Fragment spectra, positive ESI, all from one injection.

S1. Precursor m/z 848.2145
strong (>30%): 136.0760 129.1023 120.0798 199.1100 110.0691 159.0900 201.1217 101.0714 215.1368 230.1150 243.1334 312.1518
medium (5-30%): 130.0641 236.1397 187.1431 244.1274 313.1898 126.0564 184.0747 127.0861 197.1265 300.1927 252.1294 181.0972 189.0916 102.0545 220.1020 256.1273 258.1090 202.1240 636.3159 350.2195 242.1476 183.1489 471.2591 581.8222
Fragments with one fitting formula: 136.0760 C8H10NO+, 102.0545 C4H8NO2+, 101.0714 C4H9N2O+. Formula: undetermined. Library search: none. RT 332 s.

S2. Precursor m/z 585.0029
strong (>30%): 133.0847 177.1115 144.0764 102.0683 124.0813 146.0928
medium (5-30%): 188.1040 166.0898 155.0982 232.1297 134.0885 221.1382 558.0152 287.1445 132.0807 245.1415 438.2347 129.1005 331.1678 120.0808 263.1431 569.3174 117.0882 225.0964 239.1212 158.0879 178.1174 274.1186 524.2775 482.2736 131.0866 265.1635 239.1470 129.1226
Fragments with one fitting formula: 132.0807 C9H10N+. Formula: undetermined. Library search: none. RT 332 s.

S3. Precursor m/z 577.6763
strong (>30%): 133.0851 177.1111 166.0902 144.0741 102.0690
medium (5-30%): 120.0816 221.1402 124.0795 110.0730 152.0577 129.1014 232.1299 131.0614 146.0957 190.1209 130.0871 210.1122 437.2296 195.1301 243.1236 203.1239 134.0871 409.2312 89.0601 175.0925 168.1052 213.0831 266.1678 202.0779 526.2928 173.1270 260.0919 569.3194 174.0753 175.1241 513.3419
Fragments with one fitting formula: 146.0957 C10H12N+, 130.0871 C6H12NO2+, 89.0601 C4H9O2+. Formula: undetermined. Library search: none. RT 331 s.

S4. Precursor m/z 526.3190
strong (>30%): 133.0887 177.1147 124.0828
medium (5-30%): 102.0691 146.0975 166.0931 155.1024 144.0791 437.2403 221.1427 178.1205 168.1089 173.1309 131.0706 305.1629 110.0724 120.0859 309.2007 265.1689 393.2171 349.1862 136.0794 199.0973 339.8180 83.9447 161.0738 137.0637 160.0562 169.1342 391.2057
Fragments with one fitting formula: 169.1342 C9H17N2O+, 131.0706 C6H11O3+. Formula: undetermined. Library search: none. RT 324 s.

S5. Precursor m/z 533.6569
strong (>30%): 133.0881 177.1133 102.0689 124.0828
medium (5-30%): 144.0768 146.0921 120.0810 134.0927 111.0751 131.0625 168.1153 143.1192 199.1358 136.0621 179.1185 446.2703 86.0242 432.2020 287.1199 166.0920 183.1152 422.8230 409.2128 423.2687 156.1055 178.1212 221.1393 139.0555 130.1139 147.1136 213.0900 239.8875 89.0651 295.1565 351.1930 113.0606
Fragments with one fitting formula: 113.0606 C6H9O2+, 86.0242 C3H4NO2+. Formula: undetermined. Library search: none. RT 326 s.

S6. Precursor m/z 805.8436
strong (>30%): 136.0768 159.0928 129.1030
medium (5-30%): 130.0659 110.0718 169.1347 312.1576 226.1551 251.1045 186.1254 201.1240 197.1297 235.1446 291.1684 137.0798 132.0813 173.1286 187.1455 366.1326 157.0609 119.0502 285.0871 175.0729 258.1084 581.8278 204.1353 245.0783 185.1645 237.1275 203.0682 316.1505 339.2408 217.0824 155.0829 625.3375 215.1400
Fragments with one fitting formula: 132.0813 C9H10N+, 130.0659 C9H8N+. Formula: undetermined. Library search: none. RT 327 s.

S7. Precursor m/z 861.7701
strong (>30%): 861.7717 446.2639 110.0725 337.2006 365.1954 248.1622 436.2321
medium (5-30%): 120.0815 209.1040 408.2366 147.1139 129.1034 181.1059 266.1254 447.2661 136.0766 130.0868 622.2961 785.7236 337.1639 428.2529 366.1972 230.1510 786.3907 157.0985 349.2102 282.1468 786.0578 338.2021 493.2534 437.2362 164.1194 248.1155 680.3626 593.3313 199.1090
Fragments with one fitting formula: 130.0868 C6H12NO2+. Formula: undetermined. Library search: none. RT 327 s.

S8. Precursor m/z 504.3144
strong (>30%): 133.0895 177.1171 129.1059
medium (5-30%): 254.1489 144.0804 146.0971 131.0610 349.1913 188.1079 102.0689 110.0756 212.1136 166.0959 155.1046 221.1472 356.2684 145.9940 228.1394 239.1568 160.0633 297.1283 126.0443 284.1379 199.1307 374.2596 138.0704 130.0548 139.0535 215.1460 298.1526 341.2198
Fragments with one fitting formula: 146.0971 C10H12N+, 144.0804 C10H10N+. Formula: undetermined. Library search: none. RT 321 s.

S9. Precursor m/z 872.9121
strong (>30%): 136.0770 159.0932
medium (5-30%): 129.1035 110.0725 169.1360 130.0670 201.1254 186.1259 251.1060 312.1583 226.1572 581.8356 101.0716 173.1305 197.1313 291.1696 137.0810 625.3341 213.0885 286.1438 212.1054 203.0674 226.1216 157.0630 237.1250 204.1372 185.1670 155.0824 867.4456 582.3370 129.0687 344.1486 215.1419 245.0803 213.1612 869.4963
Fragments with one fitting formula: 101.0716 C4H9N2O+. Formula: undetermined. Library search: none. RT 330 s.

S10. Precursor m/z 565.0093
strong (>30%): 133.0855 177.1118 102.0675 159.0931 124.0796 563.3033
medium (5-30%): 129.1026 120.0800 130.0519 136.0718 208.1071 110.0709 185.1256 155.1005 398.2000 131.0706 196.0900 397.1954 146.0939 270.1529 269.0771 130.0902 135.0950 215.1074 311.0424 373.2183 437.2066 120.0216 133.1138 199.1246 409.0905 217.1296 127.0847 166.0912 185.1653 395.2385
Fragments with one fitting formula: 131.0706 C6H11O3+. Formula: undetermined. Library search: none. RT 332 s.

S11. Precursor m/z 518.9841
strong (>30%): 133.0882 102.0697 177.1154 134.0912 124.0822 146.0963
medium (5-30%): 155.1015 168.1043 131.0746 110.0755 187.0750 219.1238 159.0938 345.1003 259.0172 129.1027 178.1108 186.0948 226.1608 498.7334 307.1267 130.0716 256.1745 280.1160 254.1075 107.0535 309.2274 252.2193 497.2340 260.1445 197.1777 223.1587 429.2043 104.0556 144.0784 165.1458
Fragments with one fitting formula: 146.0963 C10H12N+. Formula: undetermined. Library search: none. RT 324 s.

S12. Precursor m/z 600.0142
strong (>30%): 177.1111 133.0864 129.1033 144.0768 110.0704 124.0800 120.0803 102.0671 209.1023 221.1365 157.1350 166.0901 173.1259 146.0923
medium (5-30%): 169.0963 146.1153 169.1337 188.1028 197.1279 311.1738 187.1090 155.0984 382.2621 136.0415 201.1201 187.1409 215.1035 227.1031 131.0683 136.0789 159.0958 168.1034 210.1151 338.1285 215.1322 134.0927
Fragments with one fitting formula: 133.0864 C6H13O3+, 110.0704 C5H8N3+. Formula: undetermined. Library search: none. RT 334 s.

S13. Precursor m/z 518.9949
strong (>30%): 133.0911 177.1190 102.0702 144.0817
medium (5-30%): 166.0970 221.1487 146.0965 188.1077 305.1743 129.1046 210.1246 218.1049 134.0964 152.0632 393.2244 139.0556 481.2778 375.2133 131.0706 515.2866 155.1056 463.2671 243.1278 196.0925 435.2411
Fragments with one fitting formula: 146.0965 C10H12N+, 131.0706 C6H11O3+. Formula: undetermined. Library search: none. RT 322 s.

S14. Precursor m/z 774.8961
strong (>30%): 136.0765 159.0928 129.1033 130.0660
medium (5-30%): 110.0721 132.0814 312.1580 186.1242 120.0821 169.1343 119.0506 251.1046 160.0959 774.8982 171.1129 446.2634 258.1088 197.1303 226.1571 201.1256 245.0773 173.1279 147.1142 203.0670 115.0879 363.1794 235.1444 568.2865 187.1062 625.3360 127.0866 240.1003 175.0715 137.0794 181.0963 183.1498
Fragments with one fitting formula: 169.1343 C9H17N2O+, 136.0765 C8H10NO+, 132.0814 C9H10N+. Formula: undetermined. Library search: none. RT 329 s.

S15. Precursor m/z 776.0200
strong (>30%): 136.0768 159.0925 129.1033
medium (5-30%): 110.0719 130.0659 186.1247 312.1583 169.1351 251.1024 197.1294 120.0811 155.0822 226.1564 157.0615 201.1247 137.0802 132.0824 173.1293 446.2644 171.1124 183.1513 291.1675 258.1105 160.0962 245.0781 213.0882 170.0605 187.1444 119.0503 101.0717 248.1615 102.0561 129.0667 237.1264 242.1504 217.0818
Fragments with one fitting formula: 130.0659 C9H8N+, 101.0717 C4H9N2O+. Formula: undetermined. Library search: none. RT 328 s.

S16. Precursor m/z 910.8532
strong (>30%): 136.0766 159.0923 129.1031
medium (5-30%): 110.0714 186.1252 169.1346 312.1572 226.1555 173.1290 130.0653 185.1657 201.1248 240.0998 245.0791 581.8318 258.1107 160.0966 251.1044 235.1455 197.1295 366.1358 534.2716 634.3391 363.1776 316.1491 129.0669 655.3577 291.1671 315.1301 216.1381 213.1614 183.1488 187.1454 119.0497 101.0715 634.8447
Fragments with one fitting formula: 136.0766 C8H10NO+, 130.0653 C9H8N+, 101.0715 C4H9N2O+. Formula: undetermined. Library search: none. RT 327 s.

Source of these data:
Organism: Homo sapiens
Acquired on: maXis
Material: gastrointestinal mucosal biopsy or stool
Method: aqueous extract, maXis
Project: Human dataset
MassIVE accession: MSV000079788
